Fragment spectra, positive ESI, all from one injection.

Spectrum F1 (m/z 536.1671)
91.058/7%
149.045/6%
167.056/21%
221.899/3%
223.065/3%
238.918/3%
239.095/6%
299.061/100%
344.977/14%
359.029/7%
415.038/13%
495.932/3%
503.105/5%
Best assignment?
Reads as siloxane background ion. RT = 4.7 min

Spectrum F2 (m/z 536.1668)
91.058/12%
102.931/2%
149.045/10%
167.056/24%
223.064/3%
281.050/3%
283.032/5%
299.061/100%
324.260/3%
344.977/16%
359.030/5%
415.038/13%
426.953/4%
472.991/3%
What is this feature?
Reads as siloxane background ion. RT = 4.5 min

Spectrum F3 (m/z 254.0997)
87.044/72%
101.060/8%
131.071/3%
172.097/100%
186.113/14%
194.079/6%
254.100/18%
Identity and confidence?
[M+Na]+ of C10H17NO5; best candidate, uncertain: 2-[acetyl(2-acetyloxyethyl)amino]ethyl acetate, CC(=O)OCCN(CCOC(C)=O)C(C)=O. RT = 4.5 min.
Chance of each structure for C10H17NO5 [M+Na]+: 2-[acetyl(2-acetyloxyethyl)amino]ethyl acetate, CC(=O)OCCN(CCOC(C)=O)C(C)=O (65%); other (35%)
Peak formulas, by exact mass: 87.044 C4H7O2+ (loss of C6H10NNaO3); 101.060 C5H9O2+ (loss of C5H8NNaO3); 172.097 C8H14NO3+ (loss of C2H3NaO2); 186.113 C9H16NO3+ (loss of CHNaO2); 194.079 C8H13NNaO3+ (loss of C2H4O2); 254.100 precursor

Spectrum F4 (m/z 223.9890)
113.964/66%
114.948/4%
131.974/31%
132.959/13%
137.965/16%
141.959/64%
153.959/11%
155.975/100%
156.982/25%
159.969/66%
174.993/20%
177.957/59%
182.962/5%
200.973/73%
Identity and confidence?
Reads as inorganic or metal-containing ion. RT = 4.5 min

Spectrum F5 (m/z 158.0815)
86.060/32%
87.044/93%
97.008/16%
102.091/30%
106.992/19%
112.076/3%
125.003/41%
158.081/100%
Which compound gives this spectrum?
Tentative composition C7H12NO3+. RT = 4.6 min.
Peak formulas, by exact mass: 86.060 C4H8NO+ (loss of C3H4O2); 87.044 C4H7O2+ (loss of C3H5NO); 102.091 C5H12NO+ (loss of C2O2); 158.081 precursor

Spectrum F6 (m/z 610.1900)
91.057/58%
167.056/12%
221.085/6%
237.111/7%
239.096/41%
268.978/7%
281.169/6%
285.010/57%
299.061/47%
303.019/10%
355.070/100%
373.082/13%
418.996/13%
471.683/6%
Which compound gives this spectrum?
Reads as siloxane background ion. RT = 4.5 min

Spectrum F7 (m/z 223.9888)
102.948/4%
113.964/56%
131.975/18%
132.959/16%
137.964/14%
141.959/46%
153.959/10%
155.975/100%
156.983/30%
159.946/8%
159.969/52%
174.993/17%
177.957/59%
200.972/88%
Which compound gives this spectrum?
Reads as inorganic or metal-containing ion. RT = 4.7 min

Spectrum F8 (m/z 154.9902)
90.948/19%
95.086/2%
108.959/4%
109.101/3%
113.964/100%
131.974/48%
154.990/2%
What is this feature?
Reads as inorganic or metal-containing ion. RT = 4.5 min

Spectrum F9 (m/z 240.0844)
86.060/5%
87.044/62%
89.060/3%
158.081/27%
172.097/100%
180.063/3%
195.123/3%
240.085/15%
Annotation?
Small ions: 87.044 C4H7O2+. Candidate ion formulas, none certain: C11H14NO5+ (89% of fragment height). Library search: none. RT = 4.8 min

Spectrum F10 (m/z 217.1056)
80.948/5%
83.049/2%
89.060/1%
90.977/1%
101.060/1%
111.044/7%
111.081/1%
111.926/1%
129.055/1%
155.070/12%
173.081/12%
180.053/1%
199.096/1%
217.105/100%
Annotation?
C10H17O5+; most likely C10H16O5 as [M+H]+. No structure assigned. RT = 4.7 min.
Chance of each structure: Lactone G (AA-DEG), O=C1CCCCC(=O)OCCOCCO1 as [M+H]+ (29%); bis(2-hydroxyethyl) hexanedioate, O=C(CCCCC(=O)OCCO)OCCO as [M+H-H2O]+ (5%); other (66%)
Peak formulas, by exact mass: 83.049 C5H7O+ (loss of C5H10O4); 89.060 C4H9O2+ (loss of C6H8O3); 101.060 C5H9O2+ (loss of C5H8O3); 111.044 C6H7O2+ (loss of C4H10O3); 111.081 C7H11O+ (loss of C3H6O4); 129.055 C6H9O3+ (loss of C4H8O2); 155.070 C8H11O3+ (loss of C2H6O2); 173.081 C8H13O4+ (loss of C2H4O); 199.096 C10H15O4+ (loss of H2O); 217.105 precursor

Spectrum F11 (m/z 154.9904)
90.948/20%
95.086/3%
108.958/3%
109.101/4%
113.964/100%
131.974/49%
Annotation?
Reads as inorganic or metal-containing ion. RT = 4.7 min

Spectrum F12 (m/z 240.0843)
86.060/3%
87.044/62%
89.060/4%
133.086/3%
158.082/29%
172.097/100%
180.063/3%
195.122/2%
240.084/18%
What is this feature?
Small ions: 87.044 C4H7O2+. Candidate ion formulas, none certain: C11H14NO5+ (90% of fragment height). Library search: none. RT = 4.7 min

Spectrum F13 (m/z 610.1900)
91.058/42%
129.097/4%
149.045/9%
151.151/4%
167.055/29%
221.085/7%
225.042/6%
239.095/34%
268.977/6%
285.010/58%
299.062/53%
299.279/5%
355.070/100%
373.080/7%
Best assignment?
Reads as siloxane background ion. RT = 4.7 min

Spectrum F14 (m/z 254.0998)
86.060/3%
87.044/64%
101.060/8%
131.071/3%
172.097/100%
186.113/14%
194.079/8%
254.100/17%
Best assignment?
[M+Na]+ of C10H17NO5; best candidate, uncertain: 2-[acetyl(2-acetyloxyethyl)amino]ethyl acetate, CC(=O)OCCN(CCOC(C)=O)C(C)=O. RT = 4.6 min.
Chance of each structure for C10H17NO5 [M+Na]+: 2-[acetyl(2-acetyloxyethyl)amino]ethyl acetate, CC(=O)OCCN(CCOC(C)=O)C(C)=O (65%); other (35%)
Peak formulas, by exact mass: 87.044 C4H7O2+ (loss of C6H10NNaO3); 101.060 C5H9O2+ (loss of C5H8NNaO3); 172.097 C8H14NO3+ (loss of C2H3NaO2); 186.113 C9H16NO3+ (loss of CHNaO2); 194.079 C8H13NNaO3+ (loss of C2H4O2); 254.100 precursor

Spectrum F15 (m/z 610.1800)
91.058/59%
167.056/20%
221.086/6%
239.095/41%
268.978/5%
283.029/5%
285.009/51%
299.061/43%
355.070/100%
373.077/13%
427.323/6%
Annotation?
Reads as siloxane background ion. RT = 4.6 min

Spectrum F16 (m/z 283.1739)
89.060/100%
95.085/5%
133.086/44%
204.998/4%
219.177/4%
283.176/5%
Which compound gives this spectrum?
[M+H]+ of C12H26O7, probably Hexaethylene glycol, OCCOCCOCCOCCOCCOCCO. Likely class: Organooxygen compounds. RT = 4.4 min.
Chance of each structure for C12H26O7 [M+H]+: Hexaethylene glycol, OCCOCCOCCOCCOCCOCCO (90%); other (10%)
Peak formulas, by exact mass: 89.060 C4H9O2+ (loss of C8H18O5); 95.085 C7H11+ (loss of C5H16O7); 133.086 C6H13O3+ (loss of C6H14O4); 283.176 precursor

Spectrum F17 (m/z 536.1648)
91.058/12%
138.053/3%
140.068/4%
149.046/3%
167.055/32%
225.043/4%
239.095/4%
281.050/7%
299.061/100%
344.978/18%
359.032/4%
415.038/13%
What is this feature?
Reads as siloxane background ion. RT = 4.6 min

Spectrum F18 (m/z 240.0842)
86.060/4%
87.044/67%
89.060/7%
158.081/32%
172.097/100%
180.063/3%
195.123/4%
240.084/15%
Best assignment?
Small ions: 89.060 C4H9O2+, 87.044 C4H7O2+. Candidate ion formulas, none certain: C11H14NO5+ (81% of fragment height). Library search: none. RT = 4.5 min

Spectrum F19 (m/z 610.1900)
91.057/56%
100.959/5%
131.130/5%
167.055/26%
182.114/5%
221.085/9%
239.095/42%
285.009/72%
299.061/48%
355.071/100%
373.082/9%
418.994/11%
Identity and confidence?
Reads as siloxane background ion. RT = 4.6 min

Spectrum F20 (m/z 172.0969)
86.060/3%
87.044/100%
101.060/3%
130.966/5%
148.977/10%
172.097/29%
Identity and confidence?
Tentative composition C8H14NO3+. The call may need more than this one scan. RT = 4.6 min.
Peak formulas, by exact mass: 87.044 C4H7O2+ (loss of C4H7NO); 172.097 precursor

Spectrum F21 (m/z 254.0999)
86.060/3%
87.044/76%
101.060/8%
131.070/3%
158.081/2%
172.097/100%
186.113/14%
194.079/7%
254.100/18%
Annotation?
[M+Na]+ of C10H17NO5; best candidate, uncertain: 2-[acetyl(2-acetyloxyethyl)amino]ethyl acetate, CC(=O)OCCN(CCOC(C)=O)C(C)=O. Likely class: Carboxylic acids and derivatives. RT = 4.7 min.
Chance of each structure for C10H17NO5 [M+Na]+: 2-[acetyl(2-acetyloxyethyl)amino]ethyl acetate, CC(=O)OCCN(CCOC(C)=O)C(C)=O (65%); other (35%)
Peak formulas, by exact mass: 87.044 C4H7O2+ (loss of C6H10NNaO3); 101.060 C5H9O2+ (loss of C5H8NNaO3); 172.097 C8H14NO3+ (loss of C2H3NaO2); 186.113 C9H16NO3+ (loss of CHNaO2); 194.079 C8H13NNaO3+ (loss of C2H4O2); 254.100 precursor

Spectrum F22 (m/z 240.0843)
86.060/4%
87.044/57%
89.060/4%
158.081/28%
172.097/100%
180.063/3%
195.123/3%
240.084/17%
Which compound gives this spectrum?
Small ions: 87.044 C4H7O2+. Candidate ion formulas, none certain: C11H14NO5+ (86% of fragment height). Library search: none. RT = 4.6 min

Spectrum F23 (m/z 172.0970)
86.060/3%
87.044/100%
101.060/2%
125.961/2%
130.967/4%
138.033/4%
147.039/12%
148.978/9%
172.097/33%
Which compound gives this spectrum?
Small ions: 87.044 C4H7O2+. Candidate ion formulas, none certain: C8H14NO3+ (52% of fragment height). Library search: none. RT = 4.7 min

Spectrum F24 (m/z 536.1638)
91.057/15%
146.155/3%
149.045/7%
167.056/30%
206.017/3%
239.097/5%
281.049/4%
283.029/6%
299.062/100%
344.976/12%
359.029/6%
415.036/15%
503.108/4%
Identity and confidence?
Reads as siloxane background ion. RT = 4.7 min

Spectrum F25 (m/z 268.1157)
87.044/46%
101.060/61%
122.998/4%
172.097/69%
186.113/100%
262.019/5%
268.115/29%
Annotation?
Small ions: 87.044 C4H7O2+. Candidate ion formulas, none certain: C13H18NO5+ (89% of fragment height). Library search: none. RT = 4.7 min

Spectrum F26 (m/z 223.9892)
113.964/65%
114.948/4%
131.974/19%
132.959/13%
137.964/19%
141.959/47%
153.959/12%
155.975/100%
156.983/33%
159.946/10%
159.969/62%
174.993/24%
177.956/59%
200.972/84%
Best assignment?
Reads as inorganic or metal-containing ion. RT = 4.6 min

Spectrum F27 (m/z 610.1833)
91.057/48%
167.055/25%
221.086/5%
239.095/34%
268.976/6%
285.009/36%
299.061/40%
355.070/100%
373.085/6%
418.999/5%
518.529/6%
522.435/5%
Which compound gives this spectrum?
Reads as siloxane background ion. RT = 4.5 min

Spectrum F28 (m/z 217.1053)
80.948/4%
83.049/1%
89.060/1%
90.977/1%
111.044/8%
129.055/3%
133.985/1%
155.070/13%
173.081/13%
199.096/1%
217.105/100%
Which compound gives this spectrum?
C10H17O5+; most likely C10H16O5 as [M+H]+. No structure assigned. RT = 4.5 min.
Chance of each structure: Lactone G (AA-DEG), O=C1CCCCC(=O)OCCOCCO1 as [M+H]+ (30%); bis(2-hydroxyethyl) hexanedioate, O=C(CCCCC(=O)OCCO)OCCO as [M+H-H2O]+ (17%); other (53%)
Peak formulas, by exact mass: 83.049 C5H7O+ (loss of C5H10O4); 89.060 C4H9O2+ (loss of C6H8O3); 111.044 C6H7O2+ (loss of C4H10O3); 129.055 C6H9O3+ (loss of C4H8O2); 155.070 C8H11O3+ (loss of C2H6O2); 173.081 C8H13O4+ (loss of C2H4O); 199.096 C10H15O4+ (loss of H2O); 217.105 precursor

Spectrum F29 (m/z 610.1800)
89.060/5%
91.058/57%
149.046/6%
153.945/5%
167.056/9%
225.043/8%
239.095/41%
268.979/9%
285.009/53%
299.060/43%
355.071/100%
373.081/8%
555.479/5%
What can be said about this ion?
Reads as siloxane background ion. RT = 4.7 min

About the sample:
Instrument: Q-Exactive
Run type: blank
Dataset: Methylobacter Natural Product Discovery
MassIVE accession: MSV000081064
